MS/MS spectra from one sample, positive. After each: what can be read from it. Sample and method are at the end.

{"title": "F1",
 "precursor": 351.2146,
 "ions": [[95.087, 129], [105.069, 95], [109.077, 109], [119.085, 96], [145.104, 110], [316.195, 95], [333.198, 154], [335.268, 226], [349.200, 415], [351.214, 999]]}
By mass alone: 109.077 C6H9N2+. Retention time: 4.5 min.

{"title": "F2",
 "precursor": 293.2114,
 "ions": [[79.056, 614], [91.055, 626, "C7H7+"], [93.071, 825, "C7H9+"], [105.071, 999, "C8H9+"], [107.086, 946, "C8H11+"], [119.085, 841, "C9H11+"], [131.086, 770, "C10H11+"], [133.102, 662, "C10H13+"], [145.100, 633], [147.116, 723, "C11H15+"]]}
C18H29O3+; most likely C18H28O3 as [M+H]+. No structure assigned. Retention time: 4.5 min.

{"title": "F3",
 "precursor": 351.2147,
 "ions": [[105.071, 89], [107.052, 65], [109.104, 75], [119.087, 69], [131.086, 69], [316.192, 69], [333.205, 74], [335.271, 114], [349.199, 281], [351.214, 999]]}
Ion formula probably C18H32NaO5+. The call may need more than this one scan. Retention time: 4.5 min.

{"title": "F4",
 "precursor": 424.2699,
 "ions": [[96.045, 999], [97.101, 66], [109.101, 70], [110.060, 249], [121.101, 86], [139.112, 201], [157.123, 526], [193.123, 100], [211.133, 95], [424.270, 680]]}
Formula candidates: C23H38NO6+, score 0.77. Assuming C23H38NO6+: assigned ions: 211.133 C12H19O3+, 193.123 C12H17O2+, 157.123 C9H17O2+, 139.112 C9H15O+, 121.101 C9H13+, 110.060 C6H8NO+, 109.101 C8H13+, 97.101 C7H13+, 96.045 C5H6NO+. Retention time: 4.5 min.

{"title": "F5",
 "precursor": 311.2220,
 "ions": [[81.071, 609, "C6H9+"], [91.055, 746, "C7H7+"], [93.070, 652, "C7H9+"], [95.086, 734, "C7H11+"], [105.070, 721, "C8H9+"], [107.086, 760, "C8H11+"], [119.087, 773, "C9H11+"], [131.086, 999, "C10H11+"], [133.101, 760, "C10H13+"], [159.117, 631, "C12H15+"]]}
C18H31O4+; most likely C18H30O4 as [M+H]+. No structure assigned. Retention time: 4.6 min.

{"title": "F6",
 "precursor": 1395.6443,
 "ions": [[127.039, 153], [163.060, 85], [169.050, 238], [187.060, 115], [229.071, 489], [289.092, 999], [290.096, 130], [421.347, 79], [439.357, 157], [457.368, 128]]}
By mass alone: 169.050 C8H9O4+, 163.060 C6H11O5+, 127.039 C6H7O3+. Retention time: 4.6 min.

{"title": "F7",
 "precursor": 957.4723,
 "ions": [[129.056, 105, "C6H9O3+"], [141.018, 103, "C6H5O4+"], [147.065, 155, "C6H11O4+"], [203.180, 95, "C15H23+"], [393.316, 140, "C28H41O+"], [411.327, 160, "C28H43O2+"], [421.312, 136, "C29H41O2+"], [439.321, 325, "C29H43O3+"], [457.332, 999, "C29H45O4+"], [458.335, 323]]}
Tentatively CC1OC(OC2C(OC(=O)C34CCC(C)(C)CC3C3=CCC5C6(C)CC(O)C(OC7OC(C(=O)O)C(O)C(O)C7O)C(C)(C(=O)O)C6CCC5(C)C3(C)CC4)OCC(O)C2O)C(O)C(O)C1O or a related isomer (C47H72O20, [M+H]+). Class: Prenol lipids. Retention time: 4.6 min.
Chance of each structure for C47H72O20 [M+H]+: CC1OC(OC2C(OC(=O)C34CCC(C)(C)CC3C3=CCC5C6(C)CC(O)C(OC7OC(C(=O)O)C(O)C(O)C7O)C(C)(C(=O)O)C6CCC5(C)C3(C)CC4)OCC(O)C2O)C(O)C(O)C1O, p=0.41; Celosin H, CC1(C)CCC2(C(=O)OC3OC(CO)C(O)C(O)C3O)CCC3(C)C(=CCC4C5(C)CC(O)C(OC6OC(C(=O)O)C(O)C(OC7OCC(O)C(O)C7O)C6O)C(C)(C=O)C5CCC43C)C2C1, p=0.03; CC1OC(OC(=O)C23CCC(C)(C)CC2C2=CCC4C5(C)CC(O)C(OC6OC(C(=O)O)C(O)C(O)C6O)C(C)(C(=O)O)C5CCC4(C)C2(C)CC3)C(OC2OCC(O)C(O)C2O)C(O)C1O (in silico), p=0.03; something else, p=0.53

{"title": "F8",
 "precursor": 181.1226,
 "ions": [[91.055, 541, "C7H7+ (C4H10O2 lost)"], [93.070, 668, "C7H9+ (C4H8O2 lost)"], [105.071, 393, "C8H9+ (C3H8O2 lost)"], [107.086, 999, "C8H11+ (C3H6O2 lost)"], [119.086, 327, "C9H11+ (C2H6O2 lost)"], [121.102, 485, "C9H13+ (C2H4O2 lost)"], [135.117, 863, "C10H15+ (CH2O2 lost)"], [145.102, 333, "C11H13+ (2 H2O lost)"], [163.112, 565, "C11H15O+ (H2O lost)"], [181.122, 405, "precursor"]]}
Likely Dihydroactinidiolide, CC1(C)CCCC2(C)OC(=O)C=C12 (C11H16O2, [M+H]+). Class: Benzofurans. Retention time: 4.7 min.
Chance of each structure for C11H16O2 [M+H]+: Dihydroactinidiolide, CC1(C)CCCC2(C)OC(=O)C=C12, p=0.80; something else, p=0.20

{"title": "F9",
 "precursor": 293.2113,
 "ions": [[81.071, 759], [93.071, 847, "C7H9+"], [95.050, 688, "C6H7O+"], [105.070, 972, "C8H9+"], [107.086, 626, "C8H11+"], [131.085, 596, "C10H11+"], [145.102, 576, "C11H13+"], [151.112, 999, "C10H15O+"], [163.112, 629, "C11H15O+"], [165.129, 609, "C11H17O+"]]}
C18H29O3+; most likely C18H28O3 as [M+H]+. No structure assigned. Class: Fatty Acyls. Retention time: 4.7 min.

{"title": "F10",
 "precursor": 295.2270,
 "ions": [[81.070, 580, "C6H9+"], [91.055, 409, "C7H7+"], [93.070, 577, "C7H9+"], [95.086, 643, "C7H11+"], [105.070, 391, "C8H9+"], [107.086, 537, "C8H11+"], [119.086, 455, "C9H11+"], [147.117, 507, "C11H15+"], [151.112, 999, "C10H15O+"], [277.216, 532, "C18H29O2+ (H2O lost)"]]}
C18H31O3+; most likely C18H30O3 as [M+H]+. No structure assigned. Retention time: 4.7 min.

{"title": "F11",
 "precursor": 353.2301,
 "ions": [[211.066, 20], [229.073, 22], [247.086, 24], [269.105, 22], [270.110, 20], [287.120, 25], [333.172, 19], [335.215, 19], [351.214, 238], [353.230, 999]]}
Composition C18H34NaO5+; not identified further. This scan alone may not settle the call. Retention time: 4.7 min.

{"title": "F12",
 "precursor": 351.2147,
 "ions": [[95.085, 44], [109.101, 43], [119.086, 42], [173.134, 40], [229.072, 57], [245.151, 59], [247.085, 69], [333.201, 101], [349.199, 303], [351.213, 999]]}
Ion formula probably C18H32NaO5+. This scan alone may not settle the call. Retention time: 4.8 min.

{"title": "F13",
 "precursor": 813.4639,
 "ions": [[141.018, 726, "C6H5O4+"], [163.061, 334, "C6H11O5+"], [189.165, 308, "C14H21+"], [255.063, 293], [421.346, 478], [437.342, 999, "C30H45O2+"], [438.351, 281, "C30H46O2+•"], [439.357, 724, "C30H47O2+"], [455.356, 641], [457.369, 631, "C30H49O3+"]]}
Tentatively Kudzusaponin SA1, CC1(C)CC2C3=CCC4C5(C)CCC(OC6OC(C(=O)O)C(O)C(O)C6OC6OC(CO)C(O)C(O)C6O)C(C)(CO)C5CCC4(C)C3(C)CCC2(C)C(O)C1O or a related isomer (C42H68O15, [M+H]+). Retention time: 4.9 min.
Chance of each structure for C42H68O15 [M+H]+: Kudzusaponin SA1, CC1(C)CC2C3=CCC4C5(C)CCC(OC6OC(C(=O)O)C(O)C(O)C6OC6OC(CO)C(O)C(O)C6O)C(C)(CO)C5CCC4(C)C3(C)CCC2(C)C(O)C1O, p=0.13; CC1(CO)CCC2(CO)C(O)CC3(C)C(=CCC4C5(C)CCC(OC6OC(C(=O)O)C(O)C(OC7OC(CO)C(O)C(O)C7O)C6O)C(C)(C)C5CCC43C)C2C1, p=0.08; something else, p=0.79

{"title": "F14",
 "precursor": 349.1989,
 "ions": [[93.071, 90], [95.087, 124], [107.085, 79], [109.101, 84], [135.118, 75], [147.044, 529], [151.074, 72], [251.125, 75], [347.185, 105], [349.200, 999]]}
By mass alone: 135.118 C10H15+. Retention time: 4.9 min.

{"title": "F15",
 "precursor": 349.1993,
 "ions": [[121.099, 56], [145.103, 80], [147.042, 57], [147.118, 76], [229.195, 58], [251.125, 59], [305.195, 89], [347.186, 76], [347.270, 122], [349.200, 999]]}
No confident match or formula. Retention time: 4.9 min.

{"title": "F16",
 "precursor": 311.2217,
 "ions": [[81.071, 660, "C6H9+"], [91.055, 612, "C7H7+"], [93.071, 999, "C7H9+"], [95.086, 579, "C7H11+"], [105.070, 863, "C8H9+"], [107.086, 829, "C8H11+"], [109.102, 560, "C8H13+"], [119.086, 854, "C9H11+"], [131.086, 710, "C10H11+"], [133.102, 719, "C10H13+"]]}
C18H31O4+; most likely C18H30O4 as [M+H]+. No structure assigned. Retention time: 5.0 min.

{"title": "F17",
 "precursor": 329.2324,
 "ions": [[95.086, 408, "C7H11+"], [107.086, 517, "C8H11+"], [109.029, 816, "C6H5O2+"], [109.103, 405], [121.102, 455, "C9H13+"], [127.039, 999, "C6H7O3+"], [139.112, 405, "C9H15O+"], [193.122, 709], [211.133, 581, "C12H19O3+"], [293.211, 734, "C18H29O3+ (2 H2O lost)"]]}
C18H33O5+; most likely C18H32O5 as [M+H]+. No structure assigned. Retention time: 5.0 min.

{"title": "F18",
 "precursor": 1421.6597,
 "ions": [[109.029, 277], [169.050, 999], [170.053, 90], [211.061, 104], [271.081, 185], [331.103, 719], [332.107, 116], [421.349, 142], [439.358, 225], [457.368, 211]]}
By mass alone: 169.050 C8H9O4+, 109.029 C6H5O2+. Retention time: 5.0 min.

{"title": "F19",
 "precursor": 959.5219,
 "ions": [[141.020, 367, "C6H5O4+"], [163.061, 308, "C6H11O5+"], [421.348, 565, "C30H45O+"], [422.351, 282], [437.342, 389, "C30H45O2+"], [439.358, 968, "C30H47O2+"], [440.358, 363], [455.353, 787, "C30H47O3+"], [457.368, 999, "C30H49O3+"], [458.373, 369]]}
Tentatively CC1OC(OC2C(OC3C(OC4CCC5(C)C(CCC6(C)C5CC=C5C7CC(C)(CO)CC(O)C7(C)CCC56C)C4(C)CO)OC(C(=O)O)C(O)C3O)OC(CO)C(O)C2O)C(O)C(O)C1O or a related isomer (C48H78O19, [M+H]+). Retention time: 5.0 min.
Chance of each structure for C48H78O19 [M+H]+: CC1OC(OC2C(OC3C(OC4CCC5(C)C(CCC6(C)C5CC=C5C7CC(C)(CO)CC(O)C7(C)CCC56C)C4(C)CO)OC(C(=O)O)C(O)C3O)OC(CO)C(O)C2O)C(O)C(O)C1O, p=0.15; soyasaponin A3, CC1OC(OC2C(OC3C(OC4CCC5(C)C(CCC6(C)C5CC=C5C7CC(C)(C)C(O)C(O)C7(C)CCC56C)C4(C)CO)OC(C(=O)O)C(O)C3O)OC(CO)C(O)C2O)C(O)C(O)C1O, p=0.12; something else, p=0.73

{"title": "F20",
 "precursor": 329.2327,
 "ions": [[95.086, 399, "C7H11+"], [109.102, 670, "C8H13+"], [121.102, 470, "C9H13+"], [127.039, 514, "C6H7O3+"], [139.111, 604, "C9H15O+"], [151.112, 519, "C10H15O+"], [157.123, 418, "C9H17O2+"], [193.122, 493], [211.133, 542, "C12H19O3+"], [293.212, 999, "C18H29O3+ (2 H2O lost)"]]}
C18H33O5+; most likely C18H32O5 as [M+H]+. No structure assigned. Retention time: 5.0 min.

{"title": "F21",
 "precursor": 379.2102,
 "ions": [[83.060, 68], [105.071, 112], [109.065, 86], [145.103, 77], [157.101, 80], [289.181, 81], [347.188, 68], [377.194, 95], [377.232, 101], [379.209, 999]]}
Ion formula probably C19H32NaO6+. This scan alone may not settle the call. Retention time: 5.0 min.

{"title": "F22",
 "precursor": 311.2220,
 "ions": [[91.055, 641, "C7H7+"], [93.071, 753, "C7H9+"], [95.086, 650, "C7H11+"], [105.071, 542, "C8H9+"], [107.085, 653, "C8H11+"], [109.102, 555, "C8H13+"], [121.101, 527, "C9H13+"], [135.118, 571, "C10H15+"], [145.102, 999, "C11H13+"], [282.052, 496]]}
C18H31O4+; most likely C18H30O4 as [M+H]+. No structure assigned. Retention time: 5.0 min.

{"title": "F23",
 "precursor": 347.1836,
 "ions": [[81.070, 62, "C6H9+"], [93.071, 69, "C7H9+"], [105.071, 66, "C8H9+"], [109.101, 135, "C8H13+"], [119.086, 110, "C9H11+"], [131.086, 85, "C10H11+"], [164.145, 73], [306.242, 80], [330.246, 57], [347.184, 999, "precursor"]]}
C18H28NaO5+; most likely C18H28O5 as [M+Na]+. No structure assigned. This scan alone may not settle the call. Retention time: 5.1 min.

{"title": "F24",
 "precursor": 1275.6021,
 "ions": [[109.029, 349, "C6H5O2+"], [169.050, 999, "C8H9O4+"], [170.053, 103], [211.061, 96, "C10H11O5+"], [271.082, 186, "C12H15O7+"], [331.103, 599, "C14H19O9+"], [332.107, 95], [421.345, 142], [439.358, 158, "C30H47O2+"], [457.369, 95, "C30H49O3+"]]}
Likely Soyasaponin Af, CC(=O)OCC1OC(OC2C(O)COC(OC3C(O)C(C)(C)CC4C5=CCC6C7(C)CCC(OC8OC(C(=O)O)C(O)C(O)C8OC8OC(CO)C(O)C(O)C8O)C(C)(CO)C7CCC6(C)C5(C)CCC43C)C2O)C(OC(C)=O)C(OC(C)=O)C1OC(C)=O or a close isomer (C61H94O28, [M+H]+). Class: Organooxygen compounds. Retention time: 5.2 min.
Chance of each structure for C61H94O28 [M+H]+: Soyasaponin Af, CC(=O)OCC1OC(OC2C(O)COC(OC3C(O)C(C)(C)CC4C5=CCC6C7(C)CCC(OC8OC(C(=O)O)C(O)C(O)C8OC8OC(CO)C(O)C(O)C8O)C(C)(CO)C7CCC6(C)C5(C)CCC43C)C2O)C(OC(C)=O)C(OC(C)=O)C1OC(C)=O, p=0.78; something else, p=0.22

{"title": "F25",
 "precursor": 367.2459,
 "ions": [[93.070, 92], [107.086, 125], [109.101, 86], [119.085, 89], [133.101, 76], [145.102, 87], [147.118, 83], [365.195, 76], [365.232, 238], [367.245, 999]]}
By mass alone: 109.101 C8H13+, 107.086 C8H11+, 93.070 C7H9+. Retention time: 5.2 min.

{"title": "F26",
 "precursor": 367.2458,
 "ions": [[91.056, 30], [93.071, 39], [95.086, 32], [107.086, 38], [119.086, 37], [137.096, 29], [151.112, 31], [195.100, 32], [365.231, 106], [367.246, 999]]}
By mass alone: 151.112 C10H15O+, 137.096 C9H13O+, 119.086 C9H11+, 107.086 C8H11+. Retention time: 5.2 min.

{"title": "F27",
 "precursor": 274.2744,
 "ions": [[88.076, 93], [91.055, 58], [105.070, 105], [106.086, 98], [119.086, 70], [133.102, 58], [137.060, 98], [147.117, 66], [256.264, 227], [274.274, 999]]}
Composition C16H36NO2+; not identified further. Retention time: 5.3 min.

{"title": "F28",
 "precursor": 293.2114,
 "ions": [[79.055, 643, "C6H7+"], [91.055, 770, "C7H7+"], [93.071, 855], [105.070, 999, "C8H9+"], [107.086, 701, "C8H11+"], [119.086, 821, "C9H11+"], [121.102, 454, "C9H13+"], [133.102, 702, "C10H13+"], [147.117, 493, "C11H15+"], [151.111, 484, "C10H15O+"]]}
C18H29O3+; most likely C18H28O3 as [M+H]+. No structure assigned. Retention time: 5.3 min.

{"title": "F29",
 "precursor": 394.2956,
 "ions": [[96.045, 999, "C5H6NO+"], [97.049, 65], [141.129, 45], [392.280, 207], [394.296, 286, "precursor"]]}
Composition C23H40NO4+; not identified further. This scan alone may not settle the call. Retention time: 5.3 min.

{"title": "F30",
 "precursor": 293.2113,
 "ions": [[79.055, 586, "C6H7+"], [91.055, 803, "C7H7+"], [93.071, 999, "C7H9+"], [95.086, 517, "C7H11+"], [105.070, 916, "C8H9+"], [107.086, 664, "C8H11+"], [119.086, 642, "C9H11+"], [131.085, 545, "C10H11+"], [133.102, 557, "C10H13+"], [151.112, 529, "C10H15O+"]]}
C18H29O3+; most likely C18H28O3 as [M+H]+. No structure assigned. Retention time: 5.4 min.

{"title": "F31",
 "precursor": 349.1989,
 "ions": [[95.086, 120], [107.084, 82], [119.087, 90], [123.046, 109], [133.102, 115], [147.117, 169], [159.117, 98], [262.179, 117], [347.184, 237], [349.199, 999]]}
Composition C18H30NaO5+; not identified further. This ion alone may not settle the call. Retention time: 5.4 min.

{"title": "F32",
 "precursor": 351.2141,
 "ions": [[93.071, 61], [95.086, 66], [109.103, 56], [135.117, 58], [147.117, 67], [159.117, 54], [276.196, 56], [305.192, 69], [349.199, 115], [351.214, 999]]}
Ion formula probably C18H32NaO5+. This scan alone may not settle the call. Retention time: 5.4 min.

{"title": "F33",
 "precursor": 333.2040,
 "ions": [[93.069, 106, "C7H9+"], [95.086, 90, "C7H11+"], [107.086, 97, "C8H11+"], [109.102, 109, "C8H13+"], [121.101, 125, "C9H13+"], [133.102, 210, "C10H13+"], [159.116, 106], [315.194, 99, "C18H28NaO3+ (H2O lost)"], [331.189, 339], [333.205, 999, "precursor"]]}
Ion formula probably C18H30NaO4+. Retention time: 5.5 min.

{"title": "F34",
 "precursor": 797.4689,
 "ions": [[141.018, 389, "C6H5O4+"], [159.029, 172, "C6H7O5+"], [163.060, 175, "C6H11O5+"], [177.164, 142, "C13H21+"], [203.179, 243, "C15H23+"], [405.351, 143], [423.362, 999, "C30H47O+"], [424.365, 338], [441.373, 738, "C30H49O2+"], [442.375, 229]]}
Tentatively Soyasaponin III, CC1(C)CC(O)C2(C)CCC3(C)C(=CCC4C5(C)CCC(OC6OC(C(=O)O)C(O)C(O)C6OC6OC(CO)C(O)C(O)C6O)C(C)(CO)C5CCC43C)C2C1 or a related isomer (C42H68O14, [M+H]+). Class: Prenol lipids. Retention time: 5.5 min.
Chance of each structure for C42H68O14 [M+H]+: Soyasaponin III, CC1(C)CC(O)C2(C)CCC3(C)C(=CCC4C5(C)CCC(OC6OC(C(=O)O)C(O)C(O)C6OC6OC(CO)C(O)C(O)C6O)C(C)(CO)C5CCC43C)C2C1, p=0.69; CC1(C)CC2C3=CCC4C5(C)CCC(OC6OC(C(=O)O)C(O)C(O)C6OC6OC(CO)C(O)C(O)C6O)C(C)(CO)C5CCC4(C)C3(C)CCC2(C)CC1O, p=0.07; something else, p=0.24

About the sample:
Organism listed for the study: Rhinoceros
MS platform: maXis
Preparation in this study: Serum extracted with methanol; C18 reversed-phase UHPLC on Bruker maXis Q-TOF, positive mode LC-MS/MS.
Data set: SD Zoo - Rhino serum - 2020
